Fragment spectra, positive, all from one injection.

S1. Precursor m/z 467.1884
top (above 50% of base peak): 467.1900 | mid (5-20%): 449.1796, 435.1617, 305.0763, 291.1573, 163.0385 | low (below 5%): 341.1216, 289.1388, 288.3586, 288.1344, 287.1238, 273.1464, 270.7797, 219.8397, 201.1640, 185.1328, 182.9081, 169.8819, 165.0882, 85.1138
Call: Best ion formula, uncertain: C21H32NaO10+. Observed at 249 s.
Peaks:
- m/z 467.1900 C21H32NaO10+ precursor
- m/z 449.1796 C21H30NaO9+ (H2O lost)
- m/z 435.1617 C20H28NaO9+ (CH4O lost)
- m/z 291.1573 C15H24NaO4+ (C6H8O6 lost)
- m/z 287.1238 C15H20NaO4+ (C6H12O6 lost)
- m/z 273.1464 C15H22NaO3+ (C6H10O7 lost)
- m/z 201.1640 C15H21+
- m/z 185.1328 C14H17+
- m/z 165.0882 C8H14NaO2+
- m/z 163.0385 C9H7O3+

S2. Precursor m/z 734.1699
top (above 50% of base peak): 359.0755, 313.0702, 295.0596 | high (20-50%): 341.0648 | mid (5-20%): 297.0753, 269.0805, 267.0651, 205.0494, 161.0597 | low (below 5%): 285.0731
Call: Ranked ion formulas (unconfirmed): C34H33NNaO16+, score 0.21; C36H32NO16+, score 0.17; C40H32NO11S+, score 0.15. Observed at 266 s.

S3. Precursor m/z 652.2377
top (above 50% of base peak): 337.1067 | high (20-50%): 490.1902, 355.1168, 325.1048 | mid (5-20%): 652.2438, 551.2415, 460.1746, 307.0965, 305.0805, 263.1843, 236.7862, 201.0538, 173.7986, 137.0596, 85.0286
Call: Best ion formula, uncertain: C34H38NO12+. Observed at 270 s.
Peaks:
- m/z 652.2438 C34H38NO12+ precursor
- m/z 460.1746 C27H26NO6+ (C7H12O6 lost)
- m/z 355.1168 C20H19O6+
- m/z 337.1067 C20H17O5+
- m/z 307.0965 C19H15O4+
- m/z 305.0805 C19H13O4+
- m/z 263.1843 C13H27O5+
- m/z 201.0538 C12H9O3+
- m/z 137.0596 C8H9O2+
- m/z 85.0286 C4H5O2+

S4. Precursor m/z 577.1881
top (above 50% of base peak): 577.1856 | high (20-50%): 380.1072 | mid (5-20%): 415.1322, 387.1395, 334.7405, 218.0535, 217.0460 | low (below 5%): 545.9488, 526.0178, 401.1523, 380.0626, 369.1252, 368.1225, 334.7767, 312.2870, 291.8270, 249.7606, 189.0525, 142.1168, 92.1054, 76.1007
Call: C26H34NaO13+; most likely C26H34O13 as [M+Na]+. No structure assigned. A better scan would help confirm this. Observed at 248 s.
Peaks:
- m/z 577.1856 C26H34NaO13+ precursor
- m/z 387.1395 C19H24NaO7+ (C7H10O6 lost)
- m/z 380.1072 C16H21NaO9+•
- m/z 218.0535 C10H11NaO4+•
- m/z 217.0460 C10H10NaO4+
- m/z 189.0525 C9H10NaO3+

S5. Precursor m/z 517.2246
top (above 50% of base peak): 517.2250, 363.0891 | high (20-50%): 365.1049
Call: Best ion formula, uncertain: C22H38NaO12+. A better scan would help confirm this. Observed at 234 s.
Peaks:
- m/z 517.2250 C22H38NaO12+ precursor
- m/z 365.1049 C12H22NaO11+ (C10H16O lost)
- m/z 363.0891 C12H20NaO11+ (C10H18O lost)

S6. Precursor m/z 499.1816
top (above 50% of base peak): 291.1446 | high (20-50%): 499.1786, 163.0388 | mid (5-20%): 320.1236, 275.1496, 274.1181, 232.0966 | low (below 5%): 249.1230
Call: Best ion formula, uncertain: C23H31O12+. A better scan would help confirm this. Observed at 285 s.
Peaks:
- m/z 499.1786 C23H31O12+ precursor
- m/z 320.1236 C17H20O6+•
- m/z 291.1446 C13H23O7+
- m/z 275.1496 C13H23O6+
- m/z 163.0388 C9H7O3+

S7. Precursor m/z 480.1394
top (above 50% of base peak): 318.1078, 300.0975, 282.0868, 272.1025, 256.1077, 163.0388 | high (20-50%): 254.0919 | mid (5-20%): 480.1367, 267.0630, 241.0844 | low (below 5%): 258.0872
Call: Best ion formula, uncertain: C24H22N3O8+. Observed at 258 s.
Peaks:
- m/z 480.1367 C24H22N3O8+ precursor
- m/z 318.1078 C15H16N3O5+ (C9H6O3 lost)
- m/z 300.0975 C15H14N3O4+ (C9H8O4 lost)
- m/z 282.0868 C15H12N3O3+ (C9H10O5 lost)
- m/z 272.1025 C14H14N3O3+
- m/z 267.0630 C14H9N3O3+•
- m/z 258.0872 C13H12N3O3+
- m/z 256.1077 C14H14N3O2+
- m/z 254.0919 C14H12N3O2+
- m/z 163.0388 C9H7O3+

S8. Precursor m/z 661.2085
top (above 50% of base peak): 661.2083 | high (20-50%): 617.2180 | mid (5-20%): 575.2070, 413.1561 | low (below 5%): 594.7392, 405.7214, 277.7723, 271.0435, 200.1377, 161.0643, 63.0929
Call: Best ion formula, uncertain: C30H38NaO15+. Observed at 282 s.
Peaks:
- m/z 661.2083 C30H38NaO15+ precursor
- m/z 617.2180 C29H38NaO13+ (CO2 lost)
- m/z 575.2070 C27H36NaO12+ (C3H2O3 lost)
- m/z 413.1561 C21H26NaO7+
- m/z 271.0435 C11H11O8+

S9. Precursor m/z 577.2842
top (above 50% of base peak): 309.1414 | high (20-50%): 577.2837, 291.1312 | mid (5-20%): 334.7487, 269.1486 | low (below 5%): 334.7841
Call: Best ion formula, uncertain: C27H45O13+. A better scan would help confirm this. Some main peaks are unassigned, so the spectrum may be mixed. Observed at 257 s.

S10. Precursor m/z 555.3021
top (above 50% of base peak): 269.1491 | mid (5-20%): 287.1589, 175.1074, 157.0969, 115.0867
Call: Best ion formula, uncertain: C25H47O13+. A better scan would help confirm this. Some main peaks are unassigned, so the spectrum may be mixed. Observed at 258 s.

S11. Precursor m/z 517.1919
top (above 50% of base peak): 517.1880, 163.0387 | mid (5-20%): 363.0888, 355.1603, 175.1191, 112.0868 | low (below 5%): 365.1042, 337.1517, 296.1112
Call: Best ion formula, uncertain: C23H33O13+. This ion alone may not settle the call. Observed at 244 s.
Peaks:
- m/z 517.1880 C23H33O13+ precursor
- m/z 355.1603 C14H27O10+ (C9H6O3 lost)
- m/z 163.0387 C9H7O3+

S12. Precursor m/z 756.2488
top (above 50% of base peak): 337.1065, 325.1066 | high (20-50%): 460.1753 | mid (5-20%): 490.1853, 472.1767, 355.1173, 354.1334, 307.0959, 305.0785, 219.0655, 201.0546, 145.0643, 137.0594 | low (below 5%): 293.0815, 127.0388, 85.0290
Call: Ranked ion formulas (unconfirmed): C37H42NO16+, score 0.44. Observed at 284 s.

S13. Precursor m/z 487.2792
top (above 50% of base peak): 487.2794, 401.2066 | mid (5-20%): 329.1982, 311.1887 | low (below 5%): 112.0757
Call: Ranked ion formulas (unconfirmed): C27H39N2O6+, score 0.52. The first would be C27H38N2O6 as [M+H]+. Under C27H39N2O6+: peaks explained: 401.2066 C22H29N2O5+, 112.0757 C6H10NO+. Observed at 265 s.

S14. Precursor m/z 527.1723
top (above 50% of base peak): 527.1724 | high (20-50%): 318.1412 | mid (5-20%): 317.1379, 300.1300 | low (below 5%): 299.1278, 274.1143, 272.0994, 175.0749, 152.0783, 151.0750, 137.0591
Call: Ranked ion formulas (unconfirmed): C19H31N2O15+, score 0.29. Observed at 239 s.

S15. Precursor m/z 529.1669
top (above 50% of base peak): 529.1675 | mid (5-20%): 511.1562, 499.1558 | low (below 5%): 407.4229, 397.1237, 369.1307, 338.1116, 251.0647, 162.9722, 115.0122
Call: Best ion formula, uncertain: C25H30NaO11+. Observed at 252 s.
Peaks:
- m/z 529.1675 C25H30NaO11+ precursor
- m/z 511.1562 C25H28NaO10+ (H2O lost)
- m/z 499.1558 C24H28NaO10+ (CH2O lost)
- m/z 397.1237 C20H22NaO7+ (C5H8O4 lost)
- m/z 369.1307 C19H22NaO6+ (C6H8O5 lost)
- m/z 338.1116 C18H19NaO5+•

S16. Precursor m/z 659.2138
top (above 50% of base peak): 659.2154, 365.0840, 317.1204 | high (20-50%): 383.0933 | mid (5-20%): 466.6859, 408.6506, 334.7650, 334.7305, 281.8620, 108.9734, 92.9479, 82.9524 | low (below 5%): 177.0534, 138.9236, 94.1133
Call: Best ion formula, uncertain: C27H40NaO17+. A better scan would help confirm this. Observed at 252 s.
Peaks:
- m/z 659.2154 C27H40NaO17+ precursor
- m/z 383.0933 C15H20NaO10+
- m/z 365.0840 C15H18NaO9+
- m/z 317.1204 C12H22NaO8+
- m/z 177.0534 C10H9O3+

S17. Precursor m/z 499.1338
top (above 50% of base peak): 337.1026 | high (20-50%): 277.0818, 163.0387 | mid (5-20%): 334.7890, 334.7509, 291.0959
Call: Ranked ion formulas (unconfirmed): C20H29NaO11P+, score 0.38; C24H23N2O10+, score 0.12. Observed at 236 s.

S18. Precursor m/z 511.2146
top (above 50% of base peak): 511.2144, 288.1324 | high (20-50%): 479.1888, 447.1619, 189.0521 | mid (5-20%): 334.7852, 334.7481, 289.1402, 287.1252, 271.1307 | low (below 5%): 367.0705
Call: Ranked ion formulas (unconfirmed): C23H36NaO11+, score 0.58; C18H40O14P+, score 0.16. The first would be C23H36O11 as [M+Na]+. Under C23H36NaO11+: main product ions: 479.1888 C22H32NaO10+, 289.1402 C15H22NaO4+, 287.1252 C15H20NaO4+, 271.1307 C15H20NaO3+, 189.0521 C9H10NaO3+. Neutral losses: CH4O to 479.1888. Observed at 258 s.

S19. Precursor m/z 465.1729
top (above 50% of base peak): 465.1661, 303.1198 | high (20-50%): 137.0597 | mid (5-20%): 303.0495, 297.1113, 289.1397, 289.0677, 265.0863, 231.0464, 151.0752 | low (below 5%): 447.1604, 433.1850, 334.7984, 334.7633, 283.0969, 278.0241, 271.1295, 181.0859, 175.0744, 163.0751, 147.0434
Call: Ranked ion formulas (unconfirmed): C22H24F3N4O4+, score 0.23. Neutral losses: C6H10O5 to 303.1198. Observed at 278 s.

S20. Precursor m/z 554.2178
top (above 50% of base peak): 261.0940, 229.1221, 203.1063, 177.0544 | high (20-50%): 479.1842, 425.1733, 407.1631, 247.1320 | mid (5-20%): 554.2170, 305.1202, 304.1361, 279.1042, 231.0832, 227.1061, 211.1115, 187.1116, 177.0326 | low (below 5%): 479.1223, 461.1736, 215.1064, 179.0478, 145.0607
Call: C25H36N3O9S+; most likely C25H35N3O9S as [M+H]+. No structure assigned. Class: Carboxylic acids and derivatives. A better scan would help confirm this. Observed at 285 s.
Peaks:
- m/z 554.2170 C25H36N3O9S+ precursor
- m/z 479.1842 C23H31N2O7S+ (C2H5NO2 lost)
- m/z 461.1736 C23H29N2O6S+ (C2H7NO3 lost)
- m/z 425.1733 C20H29N2O6S+ (C5H7NO3 lost)
- m/z 407.1631 C20H27N2O5S+ (C5H9NO4 lost)
- m/z 305.1202 C17H21O3S+
- m/z 279.1042 C15H19O3S+
- m/z 261.0940 C15H17O2S+
- m/z 247.1320 C15H19O3+
- m/z 231.0832 C14H15OS+
- m/z 229.1221 C15H17O2+
- m/z 215.1064 C14H15O2+
- m/z 203.1063 C13H15O2+
- m/z 187.1116 C13H15O+
- m/z 179.0478 C5H11N2O3S+
- m/z 177.0544 C10H9O3+
- m/z 145.0607 C5H9N2O3+

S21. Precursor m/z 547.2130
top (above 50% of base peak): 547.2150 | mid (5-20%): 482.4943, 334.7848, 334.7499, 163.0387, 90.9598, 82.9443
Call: The ion is C26H36NaO11+. This ion alone may not settle the call. Observed at 254 s.

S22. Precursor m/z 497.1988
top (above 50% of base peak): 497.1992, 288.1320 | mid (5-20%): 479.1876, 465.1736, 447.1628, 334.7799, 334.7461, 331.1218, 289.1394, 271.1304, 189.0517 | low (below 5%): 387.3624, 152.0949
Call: Best ion formula, uncertain: C22H34NaO11+. Observed at 249 s.
Peaks:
- m/z 497.1992 C22H34NaO11+ precursor
- m/z 479.1876 C22H32NaO10+ (H2O lost)
- m/z 465.1736 C21H30NaO10+ (CH4O lost)
- m/z 331.1218 C11H23O11+ (C11H11Na lost)
- m/z 289.1394 C15H22NaO4+
- m/z 288.1320 C15H21NaO4+•
- m/z 271.1304 C15H20NaO3+
- m/z 189.0517 C9H10NaO3+

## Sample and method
Source: Thymus praecox
MS platform: Orbitrap Fusion
This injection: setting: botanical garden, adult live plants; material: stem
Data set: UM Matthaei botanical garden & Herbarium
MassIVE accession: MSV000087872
